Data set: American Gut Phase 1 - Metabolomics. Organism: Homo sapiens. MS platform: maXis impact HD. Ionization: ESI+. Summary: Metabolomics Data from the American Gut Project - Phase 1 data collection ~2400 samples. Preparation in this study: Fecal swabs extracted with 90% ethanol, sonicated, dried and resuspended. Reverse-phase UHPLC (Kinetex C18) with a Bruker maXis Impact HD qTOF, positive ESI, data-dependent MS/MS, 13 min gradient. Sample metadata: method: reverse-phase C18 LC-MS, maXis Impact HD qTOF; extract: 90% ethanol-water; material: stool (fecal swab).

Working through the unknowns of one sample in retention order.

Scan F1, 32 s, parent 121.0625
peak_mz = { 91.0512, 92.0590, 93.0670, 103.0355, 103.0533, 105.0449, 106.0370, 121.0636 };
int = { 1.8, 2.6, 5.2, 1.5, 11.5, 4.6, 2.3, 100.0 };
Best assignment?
Neutral losses: CO to 93.0670, CH2O to 91.0512. Fragments with one fitting formula: 103.0533 C8H7+.

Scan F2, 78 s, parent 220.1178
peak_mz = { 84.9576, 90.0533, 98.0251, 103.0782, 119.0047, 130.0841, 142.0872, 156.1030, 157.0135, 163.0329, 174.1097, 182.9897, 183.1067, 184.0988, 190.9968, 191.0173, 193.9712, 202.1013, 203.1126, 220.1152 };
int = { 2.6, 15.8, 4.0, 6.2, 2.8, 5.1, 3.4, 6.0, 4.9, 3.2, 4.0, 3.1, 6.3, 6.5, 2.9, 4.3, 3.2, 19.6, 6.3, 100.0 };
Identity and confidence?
Ion formula C9H18NO5+; adduct and structure open.

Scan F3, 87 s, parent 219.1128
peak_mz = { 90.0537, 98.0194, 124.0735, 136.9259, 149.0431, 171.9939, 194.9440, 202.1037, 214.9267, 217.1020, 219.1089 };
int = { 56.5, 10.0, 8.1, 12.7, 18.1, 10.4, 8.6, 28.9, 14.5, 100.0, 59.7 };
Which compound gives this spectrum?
Ion formula probably C12H15N2O2+. This scan alone may not settle the call.

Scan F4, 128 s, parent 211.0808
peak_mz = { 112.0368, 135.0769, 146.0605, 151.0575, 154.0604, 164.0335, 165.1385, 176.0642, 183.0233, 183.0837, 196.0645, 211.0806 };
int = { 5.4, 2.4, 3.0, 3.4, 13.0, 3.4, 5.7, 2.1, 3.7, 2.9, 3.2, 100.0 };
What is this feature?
Neutral losses: CO to 183.0837.

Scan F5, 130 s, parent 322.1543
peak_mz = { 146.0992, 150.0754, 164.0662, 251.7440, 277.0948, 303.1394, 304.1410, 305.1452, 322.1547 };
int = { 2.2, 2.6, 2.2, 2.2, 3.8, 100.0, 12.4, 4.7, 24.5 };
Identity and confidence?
Ion formula probably C19H20N3O2+. This scan alone may not settle the call.

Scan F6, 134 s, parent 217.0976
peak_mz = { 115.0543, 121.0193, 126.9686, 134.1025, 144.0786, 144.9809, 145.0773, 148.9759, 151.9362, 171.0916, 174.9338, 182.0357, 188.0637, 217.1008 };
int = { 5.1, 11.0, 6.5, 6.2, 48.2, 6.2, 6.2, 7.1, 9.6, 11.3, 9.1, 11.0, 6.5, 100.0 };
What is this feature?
Neutral losses: CH2O2 to 171.0916. Fragments with one fitting formula: 115.0543 C9H7+.

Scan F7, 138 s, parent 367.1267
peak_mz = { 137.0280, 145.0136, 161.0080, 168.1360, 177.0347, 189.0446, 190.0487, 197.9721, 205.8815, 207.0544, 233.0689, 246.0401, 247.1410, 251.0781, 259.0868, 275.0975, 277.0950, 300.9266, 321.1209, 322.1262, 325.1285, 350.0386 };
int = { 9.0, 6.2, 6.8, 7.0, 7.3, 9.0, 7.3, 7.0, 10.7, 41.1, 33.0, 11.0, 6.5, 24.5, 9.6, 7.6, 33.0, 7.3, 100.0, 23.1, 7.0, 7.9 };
label = ["", "", "", "", "", "", "C10H8NO3+ (loss of C10H11NO2)", "", "", "C13H7N2O+ (loss of C7H12O4)", "C15H9N2O+ (loss of C5H10O4)", "", "", "C12H13NO5+•", "", "", "C17H13N2O2+ (loss of C3H6O3)", "", "C19H17N2O3+ (loss of CH2O2)", "", "", ""]
Best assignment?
Ion formula probably C20H19N2O5+. This scan alone may not settle the call.

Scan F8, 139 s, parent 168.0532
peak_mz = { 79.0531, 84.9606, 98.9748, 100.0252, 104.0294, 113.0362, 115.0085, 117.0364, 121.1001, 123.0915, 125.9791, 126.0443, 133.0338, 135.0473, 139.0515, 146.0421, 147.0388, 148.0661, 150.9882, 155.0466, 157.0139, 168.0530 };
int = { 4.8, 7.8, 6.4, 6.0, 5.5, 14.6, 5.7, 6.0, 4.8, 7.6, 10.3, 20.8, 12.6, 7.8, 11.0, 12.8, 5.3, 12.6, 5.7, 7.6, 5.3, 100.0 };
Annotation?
No confident match or formula.

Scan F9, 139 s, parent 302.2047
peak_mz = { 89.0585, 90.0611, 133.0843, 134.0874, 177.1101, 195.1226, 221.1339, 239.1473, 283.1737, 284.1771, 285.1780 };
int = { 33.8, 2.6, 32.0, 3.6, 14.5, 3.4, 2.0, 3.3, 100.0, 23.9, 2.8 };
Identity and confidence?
Probably not a sample metabolite as such: magnesium adduct ion, MgC16H31O2Na+.

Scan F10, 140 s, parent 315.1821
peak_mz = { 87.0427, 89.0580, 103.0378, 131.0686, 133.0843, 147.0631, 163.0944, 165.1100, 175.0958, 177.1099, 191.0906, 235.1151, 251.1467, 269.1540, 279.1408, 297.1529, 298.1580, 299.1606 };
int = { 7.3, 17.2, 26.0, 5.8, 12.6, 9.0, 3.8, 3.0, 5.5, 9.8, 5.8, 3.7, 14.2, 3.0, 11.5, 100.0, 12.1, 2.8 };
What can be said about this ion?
Probably not a sample metabolite as such: magnesium adduct ion, MgC15H31O3S+.

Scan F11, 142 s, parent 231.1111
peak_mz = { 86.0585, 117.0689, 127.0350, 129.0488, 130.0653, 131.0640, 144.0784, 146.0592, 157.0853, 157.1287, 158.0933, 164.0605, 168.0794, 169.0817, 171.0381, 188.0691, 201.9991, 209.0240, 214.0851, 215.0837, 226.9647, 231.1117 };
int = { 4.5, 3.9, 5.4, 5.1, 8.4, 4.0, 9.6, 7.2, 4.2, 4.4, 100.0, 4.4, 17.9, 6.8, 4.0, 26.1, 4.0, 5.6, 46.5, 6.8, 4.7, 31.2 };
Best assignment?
Ion formula probably C13H15N2O2+. This scan alone may not settle the call.

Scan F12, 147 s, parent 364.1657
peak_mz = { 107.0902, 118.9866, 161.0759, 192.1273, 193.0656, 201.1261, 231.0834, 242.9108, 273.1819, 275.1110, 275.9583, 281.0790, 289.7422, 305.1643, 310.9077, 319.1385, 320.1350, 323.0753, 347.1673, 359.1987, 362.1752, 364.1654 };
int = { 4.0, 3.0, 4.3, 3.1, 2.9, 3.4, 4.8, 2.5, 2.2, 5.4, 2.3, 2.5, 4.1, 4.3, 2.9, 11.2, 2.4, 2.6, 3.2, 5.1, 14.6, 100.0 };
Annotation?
Ion formula probably C21H22N3O3+. This scan alone may not settle the call.

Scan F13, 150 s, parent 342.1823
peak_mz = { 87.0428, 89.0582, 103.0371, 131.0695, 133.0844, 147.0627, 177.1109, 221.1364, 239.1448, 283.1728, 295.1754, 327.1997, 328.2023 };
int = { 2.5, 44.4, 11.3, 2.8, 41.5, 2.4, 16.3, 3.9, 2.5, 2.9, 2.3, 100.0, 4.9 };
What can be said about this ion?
Probably not a sample metabolite as such: magnesium adduct ion, MgC18H28N3S+.

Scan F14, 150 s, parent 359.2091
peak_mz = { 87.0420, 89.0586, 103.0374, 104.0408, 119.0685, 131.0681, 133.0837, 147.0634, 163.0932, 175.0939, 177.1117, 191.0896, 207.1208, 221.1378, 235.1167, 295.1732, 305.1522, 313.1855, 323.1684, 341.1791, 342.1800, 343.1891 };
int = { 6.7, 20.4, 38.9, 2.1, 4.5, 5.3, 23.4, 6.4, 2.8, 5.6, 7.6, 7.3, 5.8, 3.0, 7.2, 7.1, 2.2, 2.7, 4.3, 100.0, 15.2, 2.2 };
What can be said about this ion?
Probably not a sample metabolite as such: magnesium adduct ion, MgC17H35O4S+.

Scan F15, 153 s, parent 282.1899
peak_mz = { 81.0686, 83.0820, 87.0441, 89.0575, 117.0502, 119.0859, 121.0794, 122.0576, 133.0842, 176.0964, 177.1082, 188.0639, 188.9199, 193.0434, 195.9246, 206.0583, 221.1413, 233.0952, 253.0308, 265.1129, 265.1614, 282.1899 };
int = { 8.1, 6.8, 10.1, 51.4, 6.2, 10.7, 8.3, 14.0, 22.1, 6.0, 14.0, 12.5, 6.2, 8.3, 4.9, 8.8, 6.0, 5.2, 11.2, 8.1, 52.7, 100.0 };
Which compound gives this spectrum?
Ion formula C12H28NO6+; adduct and structure open. This scan alone may not settle the call.
